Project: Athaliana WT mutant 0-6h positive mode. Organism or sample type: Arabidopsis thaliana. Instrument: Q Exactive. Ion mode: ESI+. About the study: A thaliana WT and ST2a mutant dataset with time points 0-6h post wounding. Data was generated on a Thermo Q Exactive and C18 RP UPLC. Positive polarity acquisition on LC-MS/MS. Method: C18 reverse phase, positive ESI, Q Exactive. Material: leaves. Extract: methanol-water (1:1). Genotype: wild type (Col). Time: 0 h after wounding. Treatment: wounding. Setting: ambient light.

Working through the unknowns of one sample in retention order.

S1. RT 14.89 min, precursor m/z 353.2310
(57.071,280) = C4H9+
(67.055,292) = C5H7+
(81.070,185) = C6H9+
(91.058,140)
(93.037,161)
(95.086,164) = C7H11+
(111.044,178) = C6H7O2+
(209.117,747) = C12H17O3+
(237.112,999) = C13H17O4+
(261.221,138) = C18H29O+
-> Likely formula C20H32O5 ([M+H]+, ion C20H33O5+). Estimated probability 0.79.

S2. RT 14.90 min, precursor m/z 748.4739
(81.070,465) = C6H9+
(109.065,151) = C7H9O+
(111.044,137) = C6H7O2+
(137.060,997) = C8H9O2+
(231.174,173) = C16H23O+
(249.185,217) = C16H25O2+
(277.179,999) = C17H25O3+
(295.190,192) = C17H27O4+
(313.273,190) = C19H37O3+
(589.445,215) = C36H61O6+
-> Ion formula probably C38H71NO11P+. Estimated probability 0.52.

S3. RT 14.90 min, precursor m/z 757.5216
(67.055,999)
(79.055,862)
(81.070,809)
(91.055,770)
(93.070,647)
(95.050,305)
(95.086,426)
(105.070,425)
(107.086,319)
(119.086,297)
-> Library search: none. Formula candidates: C45H73O9+ 0.47. Fragments with one fitting formula: 119.086 C9H11+, 107.086 C8H11+, 105.070 C8H9+, 95.086 C7H11+, 95.050 C6H7O+, 93.070 C7H9+, 91.055 C7H7+, 81.070 C6H9+, 79.055 C6H7+, 67.055 C5H7+.

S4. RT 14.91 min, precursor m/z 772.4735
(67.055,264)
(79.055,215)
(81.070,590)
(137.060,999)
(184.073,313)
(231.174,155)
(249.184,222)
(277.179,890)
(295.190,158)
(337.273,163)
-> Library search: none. Formula: undetermined. Fragments with one fitting formula: 81.070 C6H9+, 79.055 C6H7+, 67.055 C5H7+.

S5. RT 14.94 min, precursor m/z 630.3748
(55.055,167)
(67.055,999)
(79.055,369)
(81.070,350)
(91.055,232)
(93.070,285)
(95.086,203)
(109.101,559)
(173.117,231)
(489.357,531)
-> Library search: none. Formula candidates: C32H57NO9P+ 0.57. Top candidate: [M+H]+ of C32H56NO9P. Assuming C32H57NO9P+: peaks explained: 489.357 C30H49O5+, 173.117 C9H17O3+, 109.101 C8H13+, 95.086 C7H11+, 93.070 C7H9+, 91.055 C7H7+, 81.070 C6H9+, 79.055 C6H7+, 67.055 C5H7+, 55.055 C4H7+. Precursor loses C2H8NO4P to 489.357.

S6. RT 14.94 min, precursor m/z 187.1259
(55.055,221) = C4H7+
(60.939,62)
(83.086,237) = C6H11+
(88.022,999) = C3H6NS+
(118.968,281)
(119.975,137)
(122.965,57)
(141.983,64)
(145.101,170)
(187.126,293) = C9H19N2S+ precursor
-> [M+H]+ of C9H18N2S; a weak lead is 3-cyclohexyl-1,1-dimethylthiourea, CN(C)C(=S)NC1CCCCC1 or something close to it. Estimated probability 0.52.
Possible structures for C9H18N2S [M+H]+ (probability): 3-cyclohexyl-1,1-dimethylthiourea, CN(C)C(=S)NC1CCCCC1: 0.46; something else: 0.54

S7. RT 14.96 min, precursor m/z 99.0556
(54.034,26) = C3H4N+
(56.050,268) = C3H6N+
(57.045,174) = C2H5N2+
(58.029,170) = C2H4NO+
(58.066,48)
(71.061,50) = C3H7N2+
(72.045,97) = C3H6NO+
(81.045,118) = C4H5N2+
(82.066,132)
(99.056,999) = C4H7N2O+ precursor
-> Ion formula probably C4H7N2O+. Estimated probability 0.80.

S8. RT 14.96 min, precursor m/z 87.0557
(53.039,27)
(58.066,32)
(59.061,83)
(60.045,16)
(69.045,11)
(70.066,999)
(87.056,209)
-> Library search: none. Formula: undetermined. Fragments with one fitting formula: 59.061 C2H7N2+.
